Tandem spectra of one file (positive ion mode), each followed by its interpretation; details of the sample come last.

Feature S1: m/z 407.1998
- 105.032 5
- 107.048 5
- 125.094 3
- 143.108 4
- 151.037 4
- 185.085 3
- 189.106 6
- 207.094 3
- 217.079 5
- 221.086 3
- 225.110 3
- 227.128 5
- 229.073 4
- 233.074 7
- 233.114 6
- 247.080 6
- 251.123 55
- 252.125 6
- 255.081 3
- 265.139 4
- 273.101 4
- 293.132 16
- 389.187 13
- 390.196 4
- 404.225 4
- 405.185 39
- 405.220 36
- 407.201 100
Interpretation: Best ion formula, uncertain: C20H32NaO7+. A better scan would help confirm this. RT = 250 s

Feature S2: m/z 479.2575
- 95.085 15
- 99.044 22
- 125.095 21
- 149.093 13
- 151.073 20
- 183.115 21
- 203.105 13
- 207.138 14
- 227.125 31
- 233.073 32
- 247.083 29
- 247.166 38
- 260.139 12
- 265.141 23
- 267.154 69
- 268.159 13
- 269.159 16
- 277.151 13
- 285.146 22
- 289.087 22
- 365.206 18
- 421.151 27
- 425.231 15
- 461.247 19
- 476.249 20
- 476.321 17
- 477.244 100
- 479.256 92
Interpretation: Neutral losses: H2O to 461.247. Ranked ion formulas (unconfirmed): C21H39N2O10+, score 0.09. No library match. RT = 255 s

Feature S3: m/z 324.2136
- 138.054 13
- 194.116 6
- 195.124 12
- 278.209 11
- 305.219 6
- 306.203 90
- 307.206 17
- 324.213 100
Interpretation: Neutral losses: H2O to 306.203, CH2O2 to 278.209. Ranked ion formulas (unconfirmed): C13H30N3O6+, score 0.39. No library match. RT = 255 s

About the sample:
Sample origin: Homo sapiens
Mass spectrometer: impact
Study design: Fecal metabolomics of children and adolescents with type 1 diabetes compared with healthy controls. Stool extracts were analysed by untargeted LC-MS/MS, with solvent, resuspension and no-injection blanks and standard mixes as controls.
Run details: clinical group: type 1 diabetes; extract: methanol-water (1:1); method: C18 reverse phase, positive ESI, Bruker Maxis Impact; material: feces
Data set: SEED Grants - - Fecal
